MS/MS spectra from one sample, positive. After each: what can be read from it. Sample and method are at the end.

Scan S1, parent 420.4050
strong (>30%): 89.0597 151.0964 [C6H15O4+]
medium (5-30%): 133.0857 85.1012 [C6H13+] 403.3782 [C24H51O4+ (loss of NH3)] 126.0912 107.0702 [C4H11O3+] 87.9770
weak (<5%): 420.4081 [C24H54NO4+ precursor]
ID: [M+NH4]+ of C24H50O4; a weak lead is 2-[2-(2-octadecoxyethoxy)ethoxy]ethanol, CCCCCCCCCCCCCCCCCCOCCOCCOCCO or something close to it. Likely class: Organooxygen compounds. (p = 0.65). RT = 12.7 min.
Chance of each structure for C24H50O4 [M+NH4]+: 2-[2-(2-octadecoxyethoxy)ethoxy]ethanol, CCCCCCCCCCCCCCCCCCOCCOCCOCCO (65%); CC(C)CCCCCCCCCCCCCCCOCCOCCOCCO (in silico) (3%); none of these (32%)

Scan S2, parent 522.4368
strong (>30%): 157.1223 [C9H17O2+] 297.2794 117.0909 [C6H13O2+] 171.1379 [C10H19O2+] 85.1013 [C6H13+]
medium (5-30%): 89.0598 143.1067 [C8H15O2+] 115.0754 [C6H11O2+] 300.0619 313.2737 283.2629 [C18H35O2+] 81.0699 [C6H9+] 75.0443 [C3H7O2+] 175.1330 [C9H19O3+]
ID: Likely formula C28H56O7 ([M+NH4]+, ion C28H60NO7+). This scan alone may not settle the call. (p = 0.90). RT = 11.8 min

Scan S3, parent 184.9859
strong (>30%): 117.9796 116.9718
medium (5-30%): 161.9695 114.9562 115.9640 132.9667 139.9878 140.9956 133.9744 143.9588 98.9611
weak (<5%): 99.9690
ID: Reads as inorganic or metal-containing ion. (p = 0.80). RT = 13.1 min

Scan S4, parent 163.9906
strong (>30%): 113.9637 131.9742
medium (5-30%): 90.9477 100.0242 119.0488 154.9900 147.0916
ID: Probably not a sample metabolite as such: iron adduct ion, FeC5H6N3+. (p = 0.90). RT = 13.1 min

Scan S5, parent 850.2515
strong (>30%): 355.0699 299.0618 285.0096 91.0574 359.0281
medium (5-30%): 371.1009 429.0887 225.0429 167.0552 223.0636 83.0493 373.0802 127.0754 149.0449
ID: Reads as siloxane background ion. (p = 0.95). RT = 11.7 min

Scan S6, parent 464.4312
strong (>30%): 89.0597 133.0858 195.1225 [C8H19O5+] 447.4041 [C26H55O5+ (loss of NH3)]
medium (5-30%): 85.1013 [C6H13+] 464.4250 177.1121 151.0962 [C6H15O4+] 107.0701 [C4H11O3+] 97.1013 [C7H13+]
weak (<5%): 117.0909 [C6H13O2+] 83.0856 [C6H11+]
ID: [M+NH4]+ of C26H54O5; a weak lead is 2-[2-[2-(2-octadecoxyethoxy)ethoxy]ethoxy]ethanol, CCCCCCCCCCCCCCCCCCOCCOCCOCCOCCO or something close to it. (p = 0.69). RT = 12.7 min.
Chance of each structure for C26H54O5 [M+NH4]+: 2-[2-[2-(2-octadecoxyethoxy)ethoxy]ethoxy]ethanol, CCCCCCCCCCCCCCCCCCOCCOCCOCCOCCO (69%); none of these (31%)

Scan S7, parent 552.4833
strong (>30%): 89.0597 133.0858
medium (5-30%): 85.1013 [C6H13+] 535.4562 [C30H63O7+ (loss of NH3)] 177.1119 283.1757 [C12H27O7+] 385.1797 83.0856 [C6H11+] 341.3407 97.1012 [C7H13+]
weak (<5%): 117.0912 [C6H13O2+] 111.1167 [C8H15+]
ID: [M+NH4]+ of C30H62O7; a weak lead is CCCCCCCCCCCCCCCCCCOCCOCCOCCOCCOCCOCCO or something close to it. (p = 0.62). RT = 12.7 min.
Chance of each structure for C30H62O7 [M+NH4]+: CCCCCCCCCCCCCCCCCCOCCOCCOCCOCCOCCOCCO (62%); none of these (38%)

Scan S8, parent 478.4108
strong (>30%): 171.1380 [C10H19O2+] 269.2475
medium (5-30%): 117.0911 [C6H13O2+] 133.0858 75.0442 [C3H7O2+] 115.0755 [C6H11O2+] 199.1692 [C12H23O2+] 185.1541 [C11H21O2+] 157.1224 [C9H17O2+]
weak (<5%): 95.0854 [C7H11+] 81.0702 [C6H9+] 191.1282 [C9H19O4+]
ID: Likely formula C26H52O6 ([M+NH4]+, ion C26H56NO6+). This scan alone may not settle the call. (p = 0.72). RT = 11.9 min.
Chance of each structure for C26H52O6 [M+NH4]+: 2-[2-[2-(2-hydroxyethoxy)ethoxy]ethoxy]ethyl octadecanoate, CCCCCCCCCCCCCCCCCC(=O)OCCOCCOCCOCCO (31%); none of these (69%)

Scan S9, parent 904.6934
strong (>30%): 173.1536 [C10H21O2+] 115.1118 [C7H15O+] 117.0910 [C6H13O2+]
medium (5-30%): 231.1950 [C13H27O3+] 83.0494 [C5H7O+] 101.0962 [C6H13O+] 115.0749 [C6H11O2+] 175.1327 [C9H19O3+] 81.0700 [C6H9+] 127.0752 [C7H11O2+]
weak (<5%): 225.1634 [C17H21+] 109.1013 [C8H13+]
ID: Ion formula probably C46H98NO15+. (p = 0.66). RT = 11.7 min.
Chance of each structure for C46H94O15 [M+NH4]+: CCCCOCC(C)OCC(C)OCC(C)OCC(C)OCC(C)OCC(C)OCC(C)OCC(C)OCC(C)OCC(C)OCC(C)OCC(C)OCC(C)OCC(C)O (43%); CCCCOC(C)COC(C)COC(C)COC(C)COC(C)COC(C)COC(C)COC(C)COC(C)COC(C)COC(C)COC(C)COC(C)COC(C)CO (9%); none of these (48%)

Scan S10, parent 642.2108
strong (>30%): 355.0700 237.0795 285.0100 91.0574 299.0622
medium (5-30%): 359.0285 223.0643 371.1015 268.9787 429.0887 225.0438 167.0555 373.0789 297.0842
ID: Reads as siloxane background ion. (p = 0.95). RT = 12.4 min

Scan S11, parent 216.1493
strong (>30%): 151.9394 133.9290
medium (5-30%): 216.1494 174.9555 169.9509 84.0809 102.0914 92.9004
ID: Small ions: 84.0809 C5H10N+. No formula scored well. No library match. RT = 13.1 min

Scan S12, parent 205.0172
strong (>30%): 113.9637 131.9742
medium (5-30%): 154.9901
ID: Reads as inorganic or metal-containing ion. (p = 0.80). RT = 13.1 min

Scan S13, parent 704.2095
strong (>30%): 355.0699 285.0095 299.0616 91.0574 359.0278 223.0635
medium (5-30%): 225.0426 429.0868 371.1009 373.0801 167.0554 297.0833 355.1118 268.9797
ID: Reads as siloxane background ion. (p = 0.95). RT = 12.9 min

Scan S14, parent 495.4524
strong (>30%): 93.0699 [C7H9+] 151.1117 [C10H15O+] 133.1010 [C10H13+] 168.1384 [C10H18NO+] 282.2790 [C18H36NO+]
medium (5-30%): 98.0965 [C6H12N+] 107.0855 [C8H11+] 432.3819 [C28H50NO2+ (loss of C2H9NO)] 150.1279 [C10H16N+] 81.0700 [C6H9+] 362.3411 [C24H44NO+] 91.0540 [C7H7+] 110.0963 [C7H12N+] 95.0854 [C7H11+]
ID: Ion formula probably C30H59N2O3+. Another ion of the same compound would help confirm this. (p = 0.89). RT = 11.8 min

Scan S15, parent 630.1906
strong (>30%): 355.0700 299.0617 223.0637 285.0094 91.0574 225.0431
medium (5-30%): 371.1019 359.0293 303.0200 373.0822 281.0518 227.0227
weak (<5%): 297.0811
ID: Reads as siloxane background ion. (p = 0.95). RT = 12.1 min

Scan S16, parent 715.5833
strong (>30%): 136.1120 [C9H14N+] 119.0855 [C9H11+]
medium (5-30%): 400.3576 154.1225 [C9H16NO+] 117.0909 [C6H13O2+] 91.0541 [C7H7+] 666.5305 [C39H72NO7+ (loss of CH7NO)] 93.0700 [C7H9+]
weak (<5%): 115.0752 [C6H11O2+]
ID: Ion formula probably C40H79N2O8+. (p = 0.62). RT = 12.1 min

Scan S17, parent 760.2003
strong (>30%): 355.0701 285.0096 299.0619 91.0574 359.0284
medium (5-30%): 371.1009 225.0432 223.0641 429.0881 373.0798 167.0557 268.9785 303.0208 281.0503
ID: Reads as siloxane background ion. (p = 0.95). RT = 12.8 min

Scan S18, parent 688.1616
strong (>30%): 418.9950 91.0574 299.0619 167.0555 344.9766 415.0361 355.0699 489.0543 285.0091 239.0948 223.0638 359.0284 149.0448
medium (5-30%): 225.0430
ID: Reads as siloxane background ion. (p = 0.95). RT = 11.9 min

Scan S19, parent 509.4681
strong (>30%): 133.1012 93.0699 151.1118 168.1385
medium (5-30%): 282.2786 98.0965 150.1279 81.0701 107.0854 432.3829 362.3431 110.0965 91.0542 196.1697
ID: Candidate ion formulas, none certain: C31H61N2O3+, score 0.81. The first would be C31H60N2O3 as [M+H]+. If C31H61N2O3+: assigned ions: 432.3829 C28H50NO2+, 282.2786 C18H36NO+, 196.1697 C12H22NO+, 168.1385 C10H18NO+, 151.1118 C10H15O+, 150.1279 C10H16N+, 133.1012 C10H13+, 110.0965 C7H12N+, 107.0854 C8H11+, 98.0965 C6H12N+, 93.0699 C7H9+, 91.0542 C7H7+, 81.0701 C6H9+. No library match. RT = 11.8 min

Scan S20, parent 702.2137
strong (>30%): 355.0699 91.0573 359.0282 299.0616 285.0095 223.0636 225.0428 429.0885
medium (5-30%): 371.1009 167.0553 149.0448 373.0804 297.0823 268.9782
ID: Reads as siloxane background ion. (p = 0.95). RT = 12.0 min

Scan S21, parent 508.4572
strong (>30%): 89.0597 133.0858
medium (5-30%): 491.4305 [C28H59O6+ (loss of NH3)] 239.1488 [C10H23O6+] 85.1013 [C6H13+] 177.1116 97.1013 [C7H13+] 372.1650 83.0856 [C6H11+]
weak (<5%): 151.0963 [C6H15O4+] 508.4545 [C28H62NO6+ precursor]
ID: [M+NH4]+ of C28H58O6; a weak lead is 2-[2-[2-[2-(2-octadecoxyethoxy)ethoxy]ethoxy]ethoxy]ethanol, CCCCCCCCCCCCCCCCCCOCCOCCOCCOCCOCCO or something close to it. Likely class: Organooxygen compounds. (p = 0.60). RT = 12.7 min.
Chance of each structure for C28H58O6 [M+NH4]+: 2-[2-[2-[2-(2-octadecoxyethoxy)ethoxy]ethoxy]ethoxy]ethanol, CCCCCCCCCCCCCCCCCCOCCOCCOCCOCCOCCO (60%); none of these (40%)

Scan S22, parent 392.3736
strong (>30%): 89.0598 151.0965 [C6H15O4+]
medium (5-30%): 85.1014 [C6H13+] 133.0858 375.3462 [C22H47O4+ (loss of NH3)] 149.0235 97.1013 [C7H13+] 107.0702 [C4H11O3+]
weak (<5%): 117.0911 [C6H13O2+]
ID: [M+NH4]+ of C22H46O4; probably 2-[2-(2-hexadecoxyethoxy)ethoxy]ethanol, CCCCCCCCCCCCCCCCOCCOCCOCCO or a near isomer. Likely class: Organooxygen compounds. (p = 0.71). RT = 12.0 min.
Chance of each structure for C22H46O4 [M+NH4]+: 2-[2-(2-hexadecoxyethoxy)ethoxy]ethanol, CCCCCCCCCCCCCCCCOCCOCCOCCO (71%); none of these (29%)

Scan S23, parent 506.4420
strong (>30%): 185.1535 [C11H21O2+] 297.2787 171.1378 [C10H19O2+]
medium (5-30%): 85.1012 [C6H13+] 89.0597 199.1688 [C12H23O2+] 117.0912 [C6H13O2+]
ID: Likely formula C28H56O6 ([M+NH4]+, ion C28H60NO6+). This scan alone may not settle the call. (p = 0.87). RT = 12.5 min.
Chance of each structure for C28H56O6 [M+NH4]+: CCCCCCCCCCCOCCOCCOCCOCCOC(=O)CCCCCCCC (in silico) (15%); none of these (85%)

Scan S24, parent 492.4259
strong (>30%): 171.1379 [C10H19O2+] 185.1535 [C11H21O2+]
medium (5-30%): 117.0909 [C6H13O2+] 283.2628 75.0443 [C3H7O2+] 133.0860 115.0753 [C6H11O2+] 89.0596 109.1013 [C8H13+] 85.1014 [C6H13+] 104.0707 [C4H10NO2+] 81.0699 [C6H9+]
weak (<5%): 210.1855 [C13H24NO+] 211.1882
ID: Ion formula probably C27H58NO6+. Another ion of the same compound would help confirm this. (p = 0.62). RT = 12.2 min

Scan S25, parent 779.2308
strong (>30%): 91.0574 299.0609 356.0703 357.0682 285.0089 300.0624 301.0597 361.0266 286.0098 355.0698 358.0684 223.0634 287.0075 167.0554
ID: No formula scored well. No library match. RT = 12.7 min

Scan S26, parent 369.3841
strong (>30%): 324.3259 [C21H42NO+ (loss of C2H7N)] 369.3839 [C23H49N2O+ precursor]
ID: [M+H]+ of C23H48N2O; probably Stearamidopropyl dimethylamine, CCCCCCCCCCCCCCCCCC(=O)NCCCN(C)C or a near isomer. (p = 0.81). RT = 12.8 min.
Chance of each structure for C23H48N2O [M+H]+: Stearamidopropyl dimethylamine, CCCCCCCCCCCCCCCCCC(=O)NCCCN(C)C (81%); none of these (19%)

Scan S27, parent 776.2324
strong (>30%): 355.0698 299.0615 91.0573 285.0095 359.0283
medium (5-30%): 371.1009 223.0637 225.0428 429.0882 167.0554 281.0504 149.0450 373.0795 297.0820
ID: Reads as siloxane background ion. (p = 0.95). RT = 12.7 min

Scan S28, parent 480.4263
strong (>30%): 85.1013 [C6H13+] 271.2631 103.0753 [C5H11O2+] 87.0805 [C5H11O+] 89.0597
medium (5-30%): 117.0908 [C6H13O2+] 329.3033 111.1169 [C8H15+] 480.4247 [C26H58NO6+ precursor] 97.1013 [C7H13+] 463.4005 [C26H55O6+ (loss of NH3)] 83.0857 [C6H11+] 99.1169 [C7H15+] 133.0860
ID: Likely formula C26H54O6 ([M+NH4]+, ion C26H58NO6+). Likely class: Organooxygen compounds. (p = 0.87). RT = 11.7 min.
Chance of each structure for C26H54O6 [M+NH4]+: CCCCCCCCCCCCOCCOCC(C)OCC(C)OCC(C)OCC(C)O (in silico) (10%); none of these (90%)

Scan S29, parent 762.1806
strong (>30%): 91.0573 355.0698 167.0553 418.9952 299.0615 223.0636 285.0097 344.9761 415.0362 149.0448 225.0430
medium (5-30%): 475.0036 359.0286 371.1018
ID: Reads as siloxane background ion. (p = 0.95). RT = 12.1 min

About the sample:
Source given for the study: environmental samples
MS platform: Q Exactive
Preparation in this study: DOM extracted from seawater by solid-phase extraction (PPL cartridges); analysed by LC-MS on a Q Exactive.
Run details: material: coral reef seawater dissolved organic matter; extract: solid-phase extraction (PPL); setting: coral reef; method: Q Exactive LC-MS
Data set: DOM - Curacao Coral Reef
